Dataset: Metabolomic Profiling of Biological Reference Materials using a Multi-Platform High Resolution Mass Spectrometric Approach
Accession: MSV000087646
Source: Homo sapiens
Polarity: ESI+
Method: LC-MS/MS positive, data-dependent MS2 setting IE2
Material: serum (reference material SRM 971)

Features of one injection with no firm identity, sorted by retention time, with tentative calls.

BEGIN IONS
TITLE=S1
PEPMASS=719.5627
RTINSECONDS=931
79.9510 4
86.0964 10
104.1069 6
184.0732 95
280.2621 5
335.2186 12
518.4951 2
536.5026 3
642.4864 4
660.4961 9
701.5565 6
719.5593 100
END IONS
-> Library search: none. No formula scored well. Small ions: 104.1069 C5H14NO+, 86.0964 C5H12N+.

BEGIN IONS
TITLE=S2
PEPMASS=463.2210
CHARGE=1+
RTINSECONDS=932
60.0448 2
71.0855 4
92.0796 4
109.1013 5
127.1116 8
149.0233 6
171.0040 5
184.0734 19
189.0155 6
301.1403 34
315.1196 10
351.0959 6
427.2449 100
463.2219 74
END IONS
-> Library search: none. No formula scored well. Losses from the precursor: HCl to 427.2449. Small ions: 127.1116 C8H15O+.

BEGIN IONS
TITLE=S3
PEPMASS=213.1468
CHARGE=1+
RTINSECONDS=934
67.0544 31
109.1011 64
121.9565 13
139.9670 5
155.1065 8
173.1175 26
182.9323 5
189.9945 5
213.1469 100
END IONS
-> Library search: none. No formula scored well. Small ions: 173.1175 C9H17O3+, 155.1065 C9H15O2+, 109.1011 C8H13+, 67.0544 C5H7+.

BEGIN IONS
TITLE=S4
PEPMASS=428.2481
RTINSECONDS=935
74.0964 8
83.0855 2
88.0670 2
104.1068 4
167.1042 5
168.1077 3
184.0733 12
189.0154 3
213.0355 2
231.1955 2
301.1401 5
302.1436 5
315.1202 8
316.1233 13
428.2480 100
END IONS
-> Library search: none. No formula scored well. Small ions: 104.1068 C5H14NO+, 83.0855 C6H11+, 74.0964 C4H12N+. Commonly read as 104.1068 (choline), though other structures fit.

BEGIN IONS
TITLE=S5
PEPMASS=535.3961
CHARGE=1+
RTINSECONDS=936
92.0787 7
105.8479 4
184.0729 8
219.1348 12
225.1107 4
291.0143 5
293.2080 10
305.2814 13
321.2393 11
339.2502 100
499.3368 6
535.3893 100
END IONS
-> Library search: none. Candidate ion formulas, none certain: C30H56NaO6+ 0.18.

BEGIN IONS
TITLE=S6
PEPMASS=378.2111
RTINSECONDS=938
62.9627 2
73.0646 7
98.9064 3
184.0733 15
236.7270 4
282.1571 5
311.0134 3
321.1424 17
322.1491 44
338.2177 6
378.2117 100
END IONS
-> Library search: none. No formula scored well. Losses from the precursor: C4H8 to 322.1491. Small ions: 73.0646 C4H9O+.

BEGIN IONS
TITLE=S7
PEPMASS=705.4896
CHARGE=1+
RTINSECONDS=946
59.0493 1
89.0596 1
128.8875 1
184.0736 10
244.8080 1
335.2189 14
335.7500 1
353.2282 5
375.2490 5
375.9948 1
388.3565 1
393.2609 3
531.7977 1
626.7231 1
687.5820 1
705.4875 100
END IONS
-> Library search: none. No formula scored well. Small ions: 89.0596 C4H9O2+, 59.0493 C3H7O+.

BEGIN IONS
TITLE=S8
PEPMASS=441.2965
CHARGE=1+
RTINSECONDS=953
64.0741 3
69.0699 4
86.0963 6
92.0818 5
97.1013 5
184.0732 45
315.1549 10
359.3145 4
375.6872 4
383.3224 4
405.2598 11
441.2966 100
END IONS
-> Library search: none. No formula scored well. Small ions: 97.1013 C7H13+, 86.0963 C5H12N+, 69.0699 C5H9+.

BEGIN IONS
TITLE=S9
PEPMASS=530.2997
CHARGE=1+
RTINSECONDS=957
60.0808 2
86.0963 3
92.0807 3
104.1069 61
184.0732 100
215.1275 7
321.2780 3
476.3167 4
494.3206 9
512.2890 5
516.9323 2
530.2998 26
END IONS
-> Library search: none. Candidate ion formulas, none certain: C23H50NO8P2+ 0.78; C32H40N3O4+ 0.18. Top candidate: [M+H]+ of C23H49NO8P2. Assuming C23H50NO8P2+: peaks explained: 512.2890 C23H48NO7P2+, 215.1275 C11H19O4+, 184.0732 C5H15NO4P+, 104.1069 C5H14NO+.

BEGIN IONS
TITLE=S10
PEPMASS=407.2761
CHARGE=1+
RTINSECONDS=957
57.0700 2 C4H9+
92.0798 4
176.2093 2
184.0726 2 C9H12O4+•
202.9611 2
260.2276 2
339.2880 5
340.3963 2
361.2702 23 C21H38NaO3+
407.2759 100 C22H40NaO5+ precursor
END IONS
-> Tentative composition C22H40NaO5+. Confidence 0.51.
Structure candidates for C22H40O5 [M+Na]+, most likely first: (2-formyloxy-3-hydroxypropyl) (Z)-octadec-9-enoate, CCCCCCCCC=CCCCCCCCC(=O)OCC(CO)OC=O 0.14; none of these 0.86

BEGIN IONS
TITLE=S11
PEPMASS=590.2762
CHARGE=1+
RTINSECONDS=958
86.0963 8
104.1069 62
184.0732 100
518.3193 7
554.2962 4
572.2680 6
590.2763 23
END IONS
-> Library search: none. Candidate ion formulas, none certain: C31H44NO8S+ 0.62. Assuming C31H44NO8S+: main product ions: 572.2680 C31H42NO7S+, 104.1069 C5H14NO+, 86.0963 C5H12N+.

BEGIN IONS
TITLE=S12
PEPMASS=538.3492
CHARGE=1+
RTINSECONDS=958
60.0811 2
86.0963 6 C5H12N+
92.0806 3
104.1069 80 C5H14NO+
184.0732 100 C5H15NO4P+
252.2681 3
258.1107 3
264.2682 46 C18H34N+
282.2785 4 C18H36NO+
520.3408 11 C26H51NO7P+
520.5092 3
538.3484 39 C26H53NO8P+ precursor
END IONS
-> Probably LPC 18:1;O, C26H52NO8P, as [M+H]+. Confidence 0.88.

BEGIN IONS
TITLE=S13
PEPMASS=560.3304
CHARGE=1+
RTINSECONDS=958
86.0964 14 C5H12N+
92.0802 4
104.1069 95 C5H14NO+
146.9818 6 C2H5NaO4P+
184.0735 3
377.2667 13
501.2585 100 C23H43NaO8P+
560.3302 14 C26H52NNaO8P+ precursor
END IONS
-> Probably LPC 18:1;O, C26H52NO8P, as [M+Na]+. Confidence 0.88.

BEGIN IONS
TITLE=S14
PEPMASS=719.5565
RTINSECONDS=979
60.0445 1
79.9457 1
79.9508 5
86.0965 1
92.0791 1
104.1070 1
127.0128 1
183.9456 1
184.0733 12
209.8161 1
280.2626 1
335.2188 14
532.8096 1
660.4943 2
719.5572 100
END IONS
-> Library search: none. No formula scored well. Small ions: 104.1070 C5H14NO+, 86.0965 C5H12N+, 60.0445 C2H6NO+.

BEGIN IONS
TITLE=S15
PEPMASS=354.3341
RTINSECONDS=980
55.0546 6 C4H7+
57.0701 11 C4H9+
60.0446 72 C2H6NO+
67.0543 6 C5H7+
69.0698 22 C5H9+
71.0855 6 C5H11+
81.0698 15 C6H9+
83.0854 30 C6H11+
95.0854 19 C7H11+
97.1011 26 C7H13+
109.1013 14 C8H13+
111.1166 17 C8H15+
121.1009 8 C9H13+
123.1168 12 C9H15+
133.1007 9 C10H13+
135.1166 9 C10H15+
142.1588 11 C9H20N+
147.1165 8 C11H15+
161.1323 8 C12H17+
163.1474 10 C12H19+
165.1273 7 C11H17O+
175.1479 9 C13H19+
245.2261 25
263.2366 36
280.2628 18 C18H34NO+
312.2890 100 C19H38NO2+
319.2985 8 C22H39O+
322.2734 21
END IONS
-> Ion C22H44NO2+, likely [M+H]+ of C22H43NO2; structure open. Confidence 0.84.

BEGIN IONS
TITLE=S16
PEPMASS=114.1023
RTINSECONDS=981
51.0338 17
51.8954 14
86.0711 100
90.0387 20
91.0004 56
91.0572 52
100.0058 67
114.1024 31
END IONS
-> Ion C5H12N3+, likely [M+H]+ of C5H11N3; structure open.

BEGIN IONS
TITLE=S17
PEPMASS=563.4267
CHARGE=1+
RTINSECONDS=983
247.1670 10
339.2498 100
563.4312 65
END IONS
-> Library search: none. Candidate ion formulas, none certain: C32H60NaO6+ 0.15.

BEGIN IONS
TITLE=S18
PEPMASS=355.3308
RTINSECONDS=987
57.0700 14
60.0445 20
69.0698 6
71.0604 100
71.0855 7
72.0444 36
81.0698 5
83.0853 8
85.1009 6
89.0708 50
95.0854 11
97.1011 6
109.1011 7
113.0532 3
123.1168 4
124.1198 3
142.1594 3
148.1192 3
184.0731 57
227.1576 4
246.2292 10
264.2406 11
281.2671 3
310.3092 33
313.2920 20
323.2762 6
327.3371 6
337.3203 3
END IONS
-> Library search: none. No formula scored well. Losses from the precursor: CH3NO to 310.3092. Small ions: 109.1011 C8H13+, 97.1011 C7H13+, 95.0854 C7H11+, 89.0708 C3H9N2O+, 85.1009 C6H13+, 83.0853 C6H11+, 72.0444 C3H6NO+, 71.0855 C5H11+, 71.0604 C3H7N2+, 69.0698 C5H9+, 60.0445 C2H6NO+, 57.0700 C4H9+.

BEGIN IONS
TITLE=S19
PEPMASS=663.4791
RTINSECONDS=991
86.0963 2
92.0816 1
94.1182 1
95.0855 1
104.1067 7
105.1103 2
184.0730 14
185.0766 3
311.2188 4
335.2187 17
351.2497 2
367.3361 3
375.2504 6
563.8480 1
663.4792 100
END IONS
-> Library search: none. No formula scored well. Small ions: 104.1067 C5H14NO+, 95.0855 C7H11+, 86.0963 C5H12N+. Commonly read as 104.1067 (choline), though other structures fit.
